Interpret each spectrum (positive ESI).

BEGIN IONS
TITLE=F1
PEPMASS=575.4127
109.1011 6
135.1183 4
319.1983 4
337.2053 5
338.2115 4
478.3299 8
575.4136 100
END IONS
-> Ion formula probably C35H59O4S+. A better scan would help confirm this. Eluted at 8.1 min.

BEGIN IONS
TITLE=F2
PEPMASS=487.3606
133.1004 13 C10H13+
134.1015 2
149.0947 2
305.1666 2
487.3613 100 C25H52NaO7+ (precursor)
END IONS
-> C25H52NaO7+; most likely C25H52O7 as [M+Na]+. No structure assigned. This ion alone may not settle the call. (p = 0.79). Eluted at 8.1 min.

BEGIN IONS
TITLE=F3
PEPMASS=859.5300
121.0995 3
135.1177 3
265.2494 6 C16H34NaO+
283.0189 100
284.0219 7
339.2894 5 C21H39O3+
577.5179 19
578.5217 12
579.5206 4
599.5001 15
600.5084 6
601.5244 4
603.5350 51
604.5350 17
859.5305 23
END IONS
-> Ion formula probably C43H81NaO13P+. (p = 0.54). Eluted at 8.6 min.

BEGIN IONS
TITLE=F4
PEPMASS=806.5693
86.0976 11
146.9813 100 C2H5NaO4P+
164.9913 8 C2H7NaO5P+
184.0732 56
465.2339 3
467.2550 4
551.5043 4 C35H67O4+
601.5149 29
602.5193 11
603.5289 4
623.5046 73
624.5032 29
625.5121 6
747.4905 58 C41H73NaO8P+ loss of C3H9N
748.4957 33 C41H74NaO8P+•
749.5064 9 C41H75NaO8P+ loss of C3H7N
806.5710 87 C44H82NNaO8P+ (precursor)
END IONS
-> Ion formula probably C44H82NNaO8P+. Class: Glycerophospholipids. (p = 0.74). Eluted at 8.9 min.

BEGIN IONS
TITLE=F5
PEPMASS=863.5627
247.2414 3
265.2524 14 C18H33O+
283.0187 39
284.0228 4
339.2893 6 C21H39O3+
577.5207 4
578.5194 5
603.5357 100 C39H71O4+
604.5377 47
605.5412 12
806.5708 4
859.5364 3
860.5302 9
861.5370 3
END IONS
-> C45H84O13P+; most likely C45H83O13P as [M+H]+. No structure assigned. Class: Glycerophospholipids. (p = 0.82). Eluted at 9.1 min.

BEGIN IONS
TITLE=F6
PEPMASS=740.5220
306.2792 100 C20H36NO+
307.2826 22
308.2901 3
337.2736 5 C21H37O3+
381.2979 91 C23H41O4+
382.3006 16
599.5025 3
603.5351 21 C39H71O4+
604.5399 6
END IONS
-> [M+H]+ of C41H74NO8P; a weak lead is LNAPE 18:2/N-18:2, CCCCCC=CCC=CCCCCCCCC(=O)NCCOP(=O)(O)OCC(O)COC(=O)CCCCCCCC=CCC=CCCCCC or something close to it. Class: Glycerophospholipids. (p = 0.62). Eluted at 9.1 min.
Chance of each structure for C41H74NO8P [M+H]+: LNAPE 18:2/N-18:2, CCCCCC=CCC=CCCCCCCCC(=O)NCCOP(=O)(O)OCC(O)COC(=O)CCCCCCCC=CCC=CCCCCC 62%; not listed 38%

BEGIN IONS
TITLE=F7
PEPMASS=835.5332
239.2370 7 C16H31O+
263.2370 3
313.2744 6 C19H37O3+
575.5040 100 C37H67O4+
576.5070 41
577.5182 64 C37H69O4+
578.5231 21
579.5261 3
END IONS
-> A weak lead: PI 34:2, C43H79O13P, [M+H]+. (p = 0.63). Eluted at 9.2 min.

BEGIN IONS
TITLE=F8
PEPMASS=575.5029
83.0878 5
95.0848 20 C7H11+
109.1003 11 C8H13+
111.1155 7 C8H15+
121.1021 5 C9H13+
123.1157 9 C9H15+
133.1006 6 C10H13+
135.1147 7
137.1328 6 C10H17+
149.1315 4 C11H17+
153.1246 5
165.1667 5
239.2348 15 C16H31O+
263.2382 7 C18H31O+
573.4323 6
575.5030 100 C37H67O4+ (precursor)
END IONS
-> C37H67O4+; most likely C37H68O5 as [M+H-H2O]+. No structure assigned. Class: Glycerolipids. (p = 0.88). Eluted at 9.2 min.

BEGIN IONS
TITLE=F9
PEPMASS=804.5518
86.0968 8 C5H12N+
146.9815 100 C2H5NaO4P+
164.9922 6 C2H7NaO5P+
184.0729 23
263.2369 4 C18H31O+
465.2351 7
502.3284 6
524.3096 3
599.5031 31
600.5071 11
601.5128 7
621.4852 80
622.4881 37
623.4947 17
624.5043 4 C35H72NNaO4P+
745.4777 68 C41H71NaO8P+ loss of C3H9N
746.4807 29
747.4912 19 C41H73NaO8P+ loss of C3H7N
748.4928 4
804.5514 90 C44H80NNaO8P+ (precursor)
END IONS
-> A weak lead: PC 36:4, C44H80NO8P, [M+Na]+. (p = 0.60). Eluted at 9.4 min.

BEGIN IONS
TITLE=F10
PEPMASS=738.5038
164.0077 6 C2H8NNaO4P+
263.2369 4 C18H31O+
265.2515 5
306.2794 26 C20H36NO+
307.2799 4
337.2742 5 C21H37O3+
339.2903 3
575.5076 3
597.4850 5
599.5082 4
601.5192 100
602.5231 28
603.5347 4
738.5049 4 C39H74NNaO8P+ (precursor)
END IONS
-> C39H74NNaO8P+; most likely C39H74NO8P as [M+Na]+. No structure assigned. Class: Glycerophospholipids. (p = 0.84). Eluted at 9.4 min.

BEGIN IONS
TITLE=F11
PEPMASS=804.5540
86.0969 10 C5H12N+
123.1195 6
146.9816 100 C2H5NaO4P+
164.9888 7
184.0749 37 C12H10NO+
306.2809 5 C20H36NO+
313.2701 6
413.2709 11
599.5046 31 C39H67O4+
600.5104 8
601.5173 15
621.4866 66
622.4888 35 C35H70NNaO4P+
623.4988 16
624.4925 5
745.4790 61 C41H71NaO8P+ loss of C3H9N
746.4775 34
747.4974 20 C41H73NaO8P+ loss of C3H7N
748.4857 8 C40H72NNaO8P+ loss of C4H8
801.5438 11
802.0511 10
804.5537 84 C44H80NNaO8P+ (precursor)
END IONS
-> A weak lead: PC 36:4, C44H80NO8P, [M+Na]+. (p = 0.59). Eluted at 9.7 min.

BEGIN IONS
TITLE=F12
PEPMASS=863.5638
265.2508 7 C18H33O+
283.0188 11
339.2909 4 C21H39O3+
601.5197 30 C39H69O4+
602.5215 14
603.5344 100 C39H71O4+
604.5385 48
605.5416 7
END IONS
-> C45H84O13P+; most likely C45H83O13P as [M+H]+. No structure assigned. (p = 0.79). Eluted at 9.8 min.

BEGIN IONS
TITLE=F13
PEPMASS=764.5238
120.9660 9
164.0056 8
184.0724 19
195.0033 10 C3H9NaO6P+
306.2782 61
307.2811 7
313.2734 37 C19H37O3+
314.2775 8
337.2738 41 C21H37O3+
338.2759 12
339.2845 7 C19H40NaO3+
426.2405 8 C22H37NO5P+
433.2315 39
439.2242 10
457.2333 100
458.2364 17
459.2457 43 C21H41NaO7P+
460.2476 10
577.5170 18
761.4927 9
762.6184 7
764.5198 22 C41H76NNaO8P+ (precursor)
END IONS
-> Ion formula probably C41H76NNaO8P+. Class: Glycerophospholipids. A better scan would help confirm this. (p = 0.79). Eluted at 10.0 min.

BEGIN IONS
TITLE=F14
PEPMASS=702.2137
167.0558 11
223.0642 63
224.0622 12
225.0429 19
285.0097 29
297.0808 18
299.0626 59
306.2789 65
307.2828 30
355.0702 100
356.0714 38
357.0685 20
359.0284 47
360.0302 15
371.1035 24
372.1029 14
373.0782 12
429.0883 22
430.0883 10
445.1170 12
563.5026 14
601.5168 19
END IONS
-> Likely siloxane background ion. (p = 0.95). Eluted at 10.0 min.

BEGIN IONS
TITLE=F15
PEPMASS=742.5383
184.0729 17 C5H15NO4P+
306.2790 100 C20H36NO+
307.2827 22
308.2946 93 C20H38NO+
309.2986 24
313.2740 22 C19H37O3+
337.2740 20 C21H37O3+
338.2765 3
339.2896 8 C21H39O3+
433.2332 12 C21H38O7P+
434.2347 10
601.5198 21 C39H69O4+
602.5227 9
603.5344 11 C39H71O4+
604.5383 4
END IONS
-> Ion formula probably C41H77NO8P+. Class: Glycerophospholipids. (p = 0.68). Eluted at 10.0 min.

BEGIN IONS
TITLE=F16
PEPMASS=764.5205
120.9681 6 C2H2O4P+
184.0715 15
194.9991 6
306.2782 21
307.2861 5
313.2715 35 C19H37O3+
314.2724 6
337.2724 39
338.2780 6
339.2871 9
359.2547 4 C21H36NaO3+
415.2214 9
433.2340 27
439.2227 9
441.2446 4
457.2339 100
458.2328 15 C22H37NO7P+
459.2492 92
460.2516 22
577.5223 5
762.6193 5
764.5239 20 C41H76NNaO8P+ (precursor)
END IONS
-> A weak lead: PE 36:3, C41H76NO8P, [M+Na]+. (p = 0.61). Eluted at 10.5 min.

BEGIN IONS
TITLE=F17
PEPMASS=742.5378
184.0752 4
306.2791 100 C20H36NO+
307.2827 24
308.2947 87 C20H38NO+
309.2976 19
313.2743 13 C19H37O3+
337.2733 13 C21H37O3+
339.2895 4 C21H39O3+
433.2337 7 C21H38O7P+
434.2334 4
601.5179 3
END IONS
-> Ion formula probably C41H77NO8P+. Class: Glycerophospholipids. (p = 0.68). Eluted at 10.5 min.
Chance of each structure for C41H76NO8P [M+H]+: LNAPE 18:1/N-18:2, CCCCCC=CCC=CCCCCCCCC(=O)NCCOP(=O)(O)OCC(O)COC(=O)CCCCCCCC=CCCCCCCCC 30%; not listed 70%

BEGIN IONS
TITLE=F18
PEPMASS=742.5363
184.0744 3
306.2789 100 C20H36NO+
307.2827 21
308.2942 96 C20H38NO+
309.2988 20
313.2750 14 C19H37O3+
337.2761 11 C24H35N+•
339.2859 4
433.2328 12 C21H38O7P+
434.2420 9
599.5005 5 C39H67O4+
603.5419 4
END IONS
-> Ion formula probably C41H77NO8P+. Class: Glycerophospholipids. (p = 0.68). Eluted at 11.0 min.
Chance of each structure for C41H76NO8P [M+H]+: LNAPE 18:1/N-18:2, CCCCCC=CCC=CCCCCCCCC(=O)NCCOP(=O)(O)OCC(O)COC(=O)CCCCCCCC=CCCCCCCCC 30%; not listed 70%

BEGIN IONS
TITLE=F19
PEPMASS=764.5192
120.9648 6
195.0048 9 C5H8O6P+
306.2819 11
313.2699 19
337.2762 22 C24H35N+•
339.2906 7 C21H39O3+
426.2353 5
428.2471 5
433.2341 16 C21H38O7P+
439.2225 13 C23H36O6P+
441.2416 6 C23H38O6P+
457.1844 6
457.2327 85 C23H38O7P+
458.2376 19
459.2491 100 C23H40O7P+
460.2530 34
500.3979 5
761.4977 7
762.4983 7
762.6348 6
764.5161 27 C43H75NO8P+ (precursor)
END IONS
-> C43H75NO8P+; most likely C43H74NO8P as [M+H]+. No structure assigned. Class: Glycerophospholipids. A better scan would help confirm this. (p = 0.81). Eluted at 11.1 min.

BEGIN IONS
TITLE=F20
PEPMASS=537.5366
281.2946 10 C18H37N2+
282.2792 100 C18H36NO+
283.2803 23
299.3062 20 C18H39N2O+
300.3074 4
537.5355 3 C34H69N2O2+ (precursor)
END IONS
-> [M+H]+ of C34H68N2O2; a weak lead is N-[2-(hexadecanoylamino)ethyl]hexadecanamide, CCCCCCCCCCCCCCCC(=O)NCCNC(=O)CCCCCCCCCCCCCCC or something close to it. Class: Fatty Acyls. (p = 0.68). Eluted at 11.9 min.
Chance of each structure for C34H68N2O2 [M+H]+: N-[2-(hexadecanoylamino)ethyl]hexadecanamide, CCCCCCCCCCCCCCCC(=O)NCCNC(=O)CCCCCCCCCCCCCCC 68%; not listed 32%

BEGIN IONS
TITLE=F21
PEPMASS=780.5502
86.0964 6 C5H12N+
146.9817 100 C2H5NaO4P+
164.9933 6
184.0732 89
185.0755 4
239.2353 3
441.2327 4
575.5052 29
576.5058 8
577.5119 15
578.5184 7
597.4872 45
598.4901 22
599.4996 25
600.5034 13
601.5114 4
721.4797 50 C39H71NaO8P+ loss of C3H9N
722.4828 19
723.4360 7
723.4951 22 C39H73NaO8P+ loss of C3H7N
724.4989 8
780.5511 54 C42H80NNaO8P+ (precursor)
END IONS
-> C42H80NNaO8P+; most likely C42H80NO8P as [M+Na]+. No structure assigned. Class: Glycerophospholipids. (p = 0.73). Eluted at 12.4 min.

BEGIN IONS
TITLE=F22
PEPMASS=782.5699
86.0969 4
146.9818 28 C2H5NaO4P+
184.0733 100
185.0738 5
575.5064 6
576.5079 3
577.5200 6
597.4864 16
598.4917 6
599.4991 7
600.4954 3
721.4785 13
722.4785 5
723.4923 11 C39H73NaO8P+ loss of C3H9N
724.4942 5
780.5523 19
782.5695 12 C42H82NNaO8P+ (precursor)
END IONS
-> Ion formula probably C42H82NNaO8P+. Class: Glycerophospholipids. (p = 0.86). Eluted at 13.0 min.

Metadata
Source given for the study: food metagenome
MS platform: maXis
Preparation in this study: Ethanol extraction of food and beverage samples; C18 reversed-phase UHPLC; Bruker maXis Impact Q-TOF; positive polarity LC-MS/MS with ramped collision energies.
Sample metadata: material: food and beverage; extract: ethanol; method: C18 RP-UHPLC, Bruker maXis Impact Q-TOF, positive mode LC-MS/MS
Project: Global Foodomics dataset 3500
Keywords: food
MassIVE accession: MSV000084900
